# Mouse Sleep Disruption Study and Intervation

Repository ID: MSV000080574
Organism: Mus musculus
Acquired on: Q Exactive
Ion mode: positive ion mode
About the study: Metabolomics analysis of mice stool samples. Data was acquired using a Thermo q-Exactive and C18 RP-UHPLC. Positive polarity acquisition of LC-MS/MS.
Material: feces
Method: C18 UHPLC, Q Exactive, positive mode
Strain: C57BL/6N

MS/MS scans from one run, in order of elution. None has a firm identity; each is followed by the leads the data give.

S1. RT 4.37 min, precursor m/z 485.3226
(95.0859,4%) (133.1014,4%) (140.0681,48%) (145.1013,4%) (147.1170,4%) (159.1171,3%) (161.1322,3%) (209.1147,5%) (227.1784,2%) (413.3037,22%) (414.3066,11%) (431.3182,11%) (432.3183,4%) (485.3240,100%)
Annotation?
Ion formula probably C30H45O5+. A better scan would help confirm this.

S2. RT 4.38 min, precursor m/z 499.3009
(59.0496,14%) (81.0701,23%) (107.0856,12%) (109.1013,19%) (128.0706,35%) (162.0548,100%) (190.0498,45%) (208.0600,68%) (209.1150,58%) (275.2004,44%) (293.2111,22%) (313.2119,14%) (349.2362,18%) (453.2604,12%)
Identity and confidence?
Ion formula probably C30H43O6+. A better scan would help confirm this.

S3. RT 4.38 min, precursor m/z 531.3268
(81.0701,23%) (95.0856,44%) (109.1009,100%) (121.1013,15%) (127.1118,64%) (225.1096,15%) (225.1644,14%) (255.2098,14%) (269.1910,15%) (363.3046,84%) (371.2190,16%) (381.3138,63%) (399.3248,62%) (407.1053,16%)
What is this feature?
Small ions: 121.1013 C9H13+, 109.1009 C8H13+, 95.0856 C7H11+, 81.0701 C6H9+.

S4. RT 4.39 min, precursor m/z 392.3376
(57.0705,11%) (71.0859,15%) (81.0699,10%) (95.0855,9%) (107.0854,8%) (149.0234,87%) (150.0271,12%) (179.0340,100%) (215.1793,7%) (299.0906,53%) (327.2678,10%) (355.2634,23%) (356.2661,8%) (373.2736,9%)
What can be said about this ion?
Small ions: 107.0854 C8H11+, 95.0855 C7H11+, 81.0699 C6H9+, 71.0859 C5H11+, 57.0705 C4H9+.

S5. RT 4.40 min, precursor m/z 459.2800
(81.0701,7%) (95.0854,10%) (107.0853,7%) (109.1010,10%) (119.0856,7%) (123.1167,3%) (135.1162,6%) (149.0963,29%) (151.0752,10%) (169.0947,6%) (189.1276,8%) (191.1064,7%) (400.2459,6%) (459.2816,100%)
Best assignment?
Small ions: 123.1167 C9H15+, 119.0856 C9H11+, 109.1010 C8H13+, 107.0853 C8H11+, 95.0854 C7H11+, 81.0701 C6H9+.

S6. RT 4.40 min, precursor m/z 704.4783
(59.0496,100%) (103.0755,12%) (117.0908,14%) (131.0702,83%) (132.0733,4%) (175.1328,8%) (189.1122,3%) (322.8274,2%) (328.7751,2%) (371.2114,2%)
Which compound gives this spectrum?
Small ions: 59.0496 C3H7O+. Candidate ion formulas, none certain: C33H70NO14+ (77% of fragment height).

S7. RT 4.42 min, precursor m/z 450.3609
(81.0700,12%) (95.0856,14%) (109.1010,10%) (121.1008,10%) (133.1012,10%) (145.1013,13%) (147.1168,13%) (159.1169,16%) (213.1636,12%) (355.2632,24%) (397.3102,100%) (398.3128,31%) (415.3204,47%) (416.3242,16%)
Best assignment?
Ion C27H48NO4+, likely [M+NH4]+ of C27H44O4; structure open. Likely class: Steroids and steroid derivatives.
Ranked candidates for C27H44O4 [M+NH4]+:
3beta,7alpha-Dihydroxy-5-cholestenoate, CC(CCCC(C)C1CCC2C3C(O)C=C4CC(O)CCC4(C)C3CCC12C)C(=O)O: 0.17
CC(CCCC(C)C1CCC2C3=CCC4CC(O)CCC4(C)C3CC(O)C21C)C(=O)O (in silico): 0.03
not listed: 0.80
Annotated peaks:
415.3204 C27H43O3+
397.3102 C27H41O2+
355.2632 C24H35O2+
213.1636 C16H21+
159.1169 C12H15+
147.1168 C11H15+
145.1013 C11H13+
133.1012 C10H13+
121.1008 C9H13+
109.1010 C8H13+
95.0856 C7H11+
81.0700 C6H9+

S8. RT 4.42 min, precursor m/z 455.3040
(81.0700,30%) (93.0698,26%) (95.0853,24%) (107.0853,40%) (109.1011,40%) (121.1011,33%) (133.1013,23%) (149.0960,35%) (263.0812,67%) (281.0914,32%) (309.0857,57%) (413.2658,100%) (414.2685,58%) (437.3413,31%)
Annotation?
Small ions: 133.1013 C10H13+, 121.1011 C9H13+, 109.1011 C8H13+, 107.0853 C8H11+, 95.0853 C7H11+, 93.0698 C7H9+, 81.0700 C6H9+.

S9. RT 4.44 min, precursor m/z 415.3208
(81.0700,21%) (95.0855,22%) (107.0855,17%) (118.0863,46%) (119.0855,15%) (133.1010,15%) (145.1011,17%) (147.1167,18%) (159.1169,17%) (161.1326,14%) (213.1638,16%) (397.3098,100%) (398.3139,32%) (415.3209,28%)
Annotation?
[M+H-2H2O]+ of C27H46O5; probably trihydroxycholestanoic acid, CC(CCCC(C)C1CCC2C3C(O)CC4CC(O)CCC4(C)C3CC(O)C12C)C(=O)O or a near isomer. Likely class: Steroids and steroid derivatives.
Ranked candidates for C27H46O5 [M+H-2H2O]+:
trihydroxycholestanoic acid, CC(CCCC(C)C1CCC2C3C(O)CC4CC(O)CCC4(C)C3CC(O)C12C)C(=O)O: 0.20
CC(CCCC(C)C1CC(O)C2C3C(O)CC4CC(O)CCC4(C)C3CCC12C)C(=O)O: 0.06
CCC1C(O)C2C(CC(O)C3(C)C(C(C)CC(C)C(=O)O)CCC23)C2(C)CCC(O)CC12: 0.04
not listed: 0.70
Annotated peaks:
415.3209 C27H43O3+ (precursor)
397.3098 C27H41O2+
213.1638 C16H21+
161.1326 C12H17+
159.1169 C12H15+
147.1167 C11H15+
145.1011 C11H13+
133.1010 C10H13+
119.0855 C9H11+
107.0855 C8H11+
95.0855 C7H11+
81.0700 C6H9+

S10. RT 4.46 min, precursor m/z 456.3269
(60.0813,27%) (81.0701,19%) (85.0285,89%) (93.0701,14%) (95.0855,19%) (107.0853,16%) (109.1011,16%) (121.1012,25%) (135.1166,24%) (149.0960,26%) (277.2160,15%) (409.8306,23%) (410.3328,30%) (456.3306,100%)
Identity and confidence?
Tentatively the lipid CAR 18:2;O2 (C25H45NO6, [M+H]+).
Annotated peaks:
456.3306 C25H46NO6+ (precursor)
277.2160 C18H29O2+
149.0960 C10H13O+
135.1166 C10H15+
121.1012 C9H13+
109.1011 C8H13+
107.0853 C8H11+
95.0855 C7H11+
93.0701 C7H9+
85.0285 C4H5O2+
81.0701 C6H9+
60.0813 C3H10N+

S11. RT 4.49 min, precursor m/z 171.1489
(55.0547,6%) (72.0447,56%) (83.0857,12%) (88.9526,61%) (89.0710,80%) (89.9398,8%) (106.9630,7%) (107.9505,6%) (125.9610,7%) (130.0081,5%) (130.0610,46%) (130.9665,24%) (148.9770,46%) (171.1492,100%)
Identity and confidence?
Ion C9H19N2O+, likely [M+H]+ of C9H18N2O; structure open.

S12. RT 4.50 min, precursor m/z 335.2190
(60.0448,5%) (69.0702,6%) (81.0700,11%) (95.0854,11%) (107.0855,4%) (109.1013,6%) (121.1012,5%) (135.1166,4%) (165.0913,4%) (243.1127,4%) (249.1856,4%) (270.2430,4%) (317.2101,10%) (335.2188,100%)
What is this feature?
Ion C20H31O4+, likely [M+H]+ of C20H30O4; structure open. A better scan would help confirm this.
Ranked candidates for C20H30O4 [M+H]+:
C=CC1(C)CC(O)C2(CCC3C(C)(C(=O)O)CCCC3(C)C2=O)C1: 0.10
CC1(C(=O)O)CCCC2(C)C3CCC4CC3(CCC12)CC4C(=O)O: 0.04
CC(C)C1=CC23CCC4C(C)(C(=O)O)CCCC4(C)C2CC1OO3: 0.04
CC1C(=O)C23CCC4C(C)(C(=O)O)CCCC4(C)C2(O)CCC1C3: 0.03
not listed: 0.79
Annotated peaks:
335.2188 C20H31O4+ (precursor)
317.2101 C20H29O3+
249.1856 C16H25O2+
165.0913 C10H13O2+
135.1166 C10H15+
121.1012 C9H13+
109.1013 C8H13+
107.0855 C8H11+
95.0854 C7H11+
81.0700 C6H9+
69.0702 C5H9+

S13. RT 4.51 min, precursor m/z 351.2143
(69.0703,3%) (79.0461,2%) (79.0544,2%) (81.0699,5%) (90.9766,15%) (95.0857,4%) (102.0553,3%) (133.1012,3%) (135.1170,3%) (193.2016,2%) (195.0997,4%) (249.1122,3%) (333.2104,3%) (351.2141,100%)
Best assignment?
Ion formula probably C20H31O5+. A better scan would help confirm this.

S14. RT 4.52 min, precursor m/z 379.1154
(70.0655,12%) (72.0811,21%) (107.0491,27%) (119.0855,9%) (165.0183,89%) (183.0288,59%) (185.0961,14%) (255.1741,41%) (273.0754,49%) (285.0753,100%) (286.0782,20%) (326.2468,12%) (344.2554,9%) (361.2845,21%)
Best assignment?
Small ions: 119.0855 C9H11+, 72.0811 C4H10N+, 70.0655 C4H8N+.

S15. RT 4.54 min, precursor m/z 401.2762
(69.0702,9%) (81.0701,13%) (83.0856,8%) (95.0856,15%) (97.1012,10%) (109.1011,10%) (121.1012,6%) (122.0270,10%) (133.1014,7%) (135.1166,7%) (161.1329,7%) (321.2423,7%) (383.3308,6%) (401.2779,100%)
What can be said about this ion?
Ion formula probably C22H38N2NaO3+. This ion alone may not settle the call.
Annotated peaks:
401.2779 C22H38N2NaO3+ (precursor)
161.1329 C12H17+
135.1166 C10H15+
133.1014 C10H13+
121.1012 C9H13+
109.1011 C8H13+
97.1012 C7H13+
95.0856 C7H11+
83.0856 C6H11+
81.0701 C6H9+
69.0702 C5H9+
